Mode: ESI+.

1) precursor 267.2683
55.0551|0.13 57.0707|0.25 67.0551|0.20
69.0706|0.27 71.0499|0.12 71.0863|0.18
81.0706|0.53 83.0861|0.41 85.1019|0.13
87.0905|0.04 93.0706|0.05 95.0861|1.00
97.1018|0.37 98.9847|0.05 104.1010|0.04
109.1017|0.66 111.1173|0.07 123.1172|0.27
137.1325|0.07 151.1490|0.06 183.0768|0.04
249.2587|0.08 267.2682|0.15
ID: A weak lead: FOH 18:2, C18H34O, [M+H]+. It comes off at 373 s.

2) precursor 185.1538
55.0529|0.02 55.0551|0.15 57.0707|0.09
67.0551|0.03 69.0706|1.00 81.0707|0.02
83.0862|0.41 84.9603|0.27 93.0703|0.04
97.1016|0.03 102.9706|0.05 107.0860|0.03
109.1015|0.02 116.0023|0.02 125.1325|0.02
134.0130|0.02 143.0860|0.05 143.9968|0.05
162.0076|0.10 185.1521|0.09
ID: C11H21O2+; most likely C11H20O2 as [M+H]+. No structure assigned. It comes off at 363 s.
Candidates for C11H20O2 [M+H]+, with the chance of each: 6E-Nonenyl acetate, CCC=CCCCCCOC(C)=O: 0.05; 3,7-dimethyloct-6-en-1-yl formate, CC(C)=CCCC(C)CCOC=O: 0.05; not listed: 0.90

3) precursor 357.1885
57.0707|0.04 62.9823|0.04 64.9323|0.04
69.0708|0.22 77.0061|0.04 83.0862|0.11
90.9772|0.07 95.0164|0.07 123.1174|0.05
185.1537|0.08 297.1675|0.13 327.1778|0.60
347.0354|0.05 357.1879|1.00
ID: Mass differences fit C2H4O2 to 297.1675. By mass alone: 123.1174 C9H15+, 83.0862 C6H11+. Formula: undetermined. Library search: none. It comes off at 370 s.

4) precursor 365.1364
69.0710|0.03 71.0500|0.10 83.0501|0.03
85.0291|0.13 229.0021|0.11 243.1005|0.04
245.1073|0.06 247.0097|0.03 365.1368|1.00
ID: Best ion formula, uncertain: C20H22NaO5+. This scan alone may not settle the call. It comes off at 380 s.

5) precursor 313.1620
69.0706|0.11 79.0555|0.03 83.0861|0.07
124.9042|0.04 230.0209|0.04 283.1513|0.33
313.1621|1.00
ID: Mass differences fit CH2O to 283.1513. By mass alone: 83.0861 C6H11+, 69.0706 C5H9+. Formula: undetermined. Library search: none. It comes off at 365 s.

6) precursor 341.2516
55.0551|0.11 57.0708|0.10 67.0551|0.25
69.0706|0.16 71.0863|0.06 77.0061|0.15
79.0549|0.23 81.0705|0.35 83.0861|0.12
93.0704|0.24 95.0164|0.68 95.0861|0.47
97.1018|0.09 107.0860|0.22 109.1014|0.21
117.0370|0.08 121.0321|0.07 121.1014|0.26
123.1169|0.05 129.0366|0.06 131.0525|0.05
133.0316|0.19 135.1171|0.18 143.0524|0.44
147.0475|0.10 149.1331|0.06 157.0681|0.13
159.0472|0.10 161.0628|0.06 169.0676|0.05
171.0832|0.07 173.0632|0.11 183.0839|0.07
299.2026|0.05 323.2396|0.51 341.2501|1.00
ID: By mass alone: 121.1014 C9H13+, 95.0861 C7H11+, 93.0704 C7H9+, 81.0705 C6H9+, 67.0551 C5H7+. Formula: undetermined. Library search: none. It comes off at 362 s.

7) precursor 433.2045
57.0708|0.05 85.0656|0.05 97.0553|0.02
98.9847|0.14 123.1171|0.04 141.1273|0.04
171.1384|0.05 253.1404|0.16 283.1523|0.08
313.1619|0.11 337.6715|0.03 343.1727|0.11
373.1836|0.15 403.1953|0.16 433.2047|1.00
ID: Mass differences fit CH2O to 403.1953, C2H4O2 to 373.1836. By mass alone: 171.1384 C10H19O2+, 123.1171 C9H15+, 85.0656 C5H9O+. Formula: undetermined. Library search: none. It comes off at 362 s.

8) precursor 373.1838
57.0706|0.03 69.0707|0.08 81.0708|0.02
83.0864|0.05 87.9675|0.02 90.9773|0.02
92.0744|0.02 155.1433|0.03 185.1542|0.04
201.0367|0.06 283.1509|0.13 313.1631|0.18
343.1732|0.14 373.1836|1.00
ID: Mass differences fit C2H4O2 to 313.1631. By mass alone: 155.1433 C10H19O+, 83.0864 C6H11+, 81.0708 C6H9+, 69.0707 C5H9+, 57.0706 C4H9+. Formula: undetermined. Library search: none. It comes off at 373 s.

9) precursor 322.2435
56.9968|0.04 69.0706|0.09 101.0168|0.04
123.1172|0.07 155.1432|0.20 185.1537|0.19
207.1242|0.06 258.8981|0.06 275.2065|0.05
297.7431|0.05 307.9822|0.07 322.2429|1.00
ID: By mass alone: 69.0706 C5H9+, 56.9968 C2HO2+. Formula: undetermined. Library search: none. It comes off at 386 s.

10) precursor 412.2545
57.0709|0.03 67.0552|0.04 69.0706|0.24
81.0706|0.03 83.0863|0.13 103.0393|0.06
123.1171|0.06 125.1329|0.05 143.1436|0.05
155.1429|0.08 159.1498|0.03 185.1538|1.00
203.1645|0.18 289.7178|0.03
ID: By mass alone: 123.1171 C9H15+, 103.0393 C4H7O3+, 83.0863 C6H11+, 69.0706 C5H9+. Ranked ion formulas (unconfirmed): C18H38NO9+ (score 0.85, explains 75%). The first would be C18H34O9 as [M+NH4]+. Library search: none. It comes off at 382 s.

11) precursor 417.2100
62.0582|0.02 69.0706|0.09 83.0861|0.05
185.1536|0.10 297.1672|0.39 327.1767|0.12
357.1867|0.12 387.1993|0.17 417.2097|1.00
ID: By mass alone: 83.0861 C6H11+, 69.0706 C5H9+. Formula: undetermined. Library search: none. It comes off at 380 s.

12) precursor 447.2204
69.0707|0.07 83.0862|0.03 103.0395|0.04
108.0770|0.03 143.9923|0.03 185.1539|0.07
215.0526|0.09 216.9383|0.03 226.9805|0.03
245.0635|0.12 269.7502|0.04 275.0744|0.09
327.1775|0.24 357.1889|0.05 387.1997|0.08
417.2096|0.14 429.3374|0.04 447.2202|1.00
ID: Mass differences fit C2H4O2 to 387.1997. C19H36NaO10+; most likely C19H36O10 as [M+Na]+. No structure assigned. Another ion of the same compound would help confirm this. It comes off at 387 s.

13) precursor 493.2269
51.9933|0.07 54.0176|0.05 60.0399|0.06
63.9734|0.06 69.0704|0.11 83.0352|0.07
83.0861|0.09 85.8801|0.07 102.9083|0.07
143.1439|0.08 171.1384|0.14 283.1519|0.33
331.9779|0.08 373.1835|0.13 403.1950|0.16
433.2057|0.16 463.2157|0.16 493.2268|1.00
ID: By mass alone: 171.1384 C10H19O2+, 143.1439 C9H19O+, 83.0861 C6H11+, 69.0704 C5H9+. Formula: undetermined. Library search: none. It comes off at 381 s.

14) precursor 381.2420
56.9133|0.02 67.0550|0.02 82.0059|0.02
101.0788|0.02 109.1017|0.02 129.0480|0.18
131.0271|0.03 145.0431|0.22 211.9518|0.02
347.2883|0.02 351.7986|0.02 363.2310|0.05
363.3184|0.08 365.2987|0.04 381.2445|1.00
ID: By mass alone: 109.1017 C8H13+, 67.0550 C5H7+. Formula: undetermined. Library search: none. It comes off at 375 s.

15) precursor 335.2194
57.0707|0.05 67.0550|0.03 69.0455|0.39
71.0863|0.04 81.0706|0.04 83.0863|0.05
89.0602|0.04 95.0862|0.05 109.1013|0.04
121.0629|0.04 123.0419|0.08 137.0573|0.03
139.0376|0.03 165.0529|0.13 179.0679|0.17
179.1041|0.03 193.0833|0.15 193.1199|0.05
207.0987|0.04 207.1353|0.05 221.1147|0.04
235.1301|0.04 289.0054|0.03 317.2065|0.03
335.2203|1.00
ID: Best ion formula, uncertain: C18H32NaO4+. This spectrum alone may not be enough to confirm it. It comes off at 384 s.

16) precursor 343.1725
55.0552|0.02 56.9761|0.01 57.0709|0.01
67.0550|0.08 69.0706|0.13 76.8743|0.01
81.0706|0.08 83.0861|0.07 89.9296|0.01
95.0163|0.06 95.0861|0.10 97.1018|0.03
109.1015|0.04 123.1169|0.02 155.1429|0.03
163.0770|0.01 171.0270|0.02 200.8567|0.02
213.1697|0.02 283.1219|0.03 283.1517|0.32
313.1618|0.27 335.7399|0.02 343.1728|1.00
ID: Mass differences fit C2H4O2 to 283.1517. By mass alone: 95.0861 C7H11+, 83.0861 C6H11+, 81.0706 C6H9+, 69.0706 C5H9+, 67.0550 C5H7+. Formula: undetermined. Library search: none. It comes off at 369 s.

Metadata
Mass spectrometer: Q Exactive
This injection: dose: 10 ug/ml
Title: samples run for paper
Tags: negative mode
Repository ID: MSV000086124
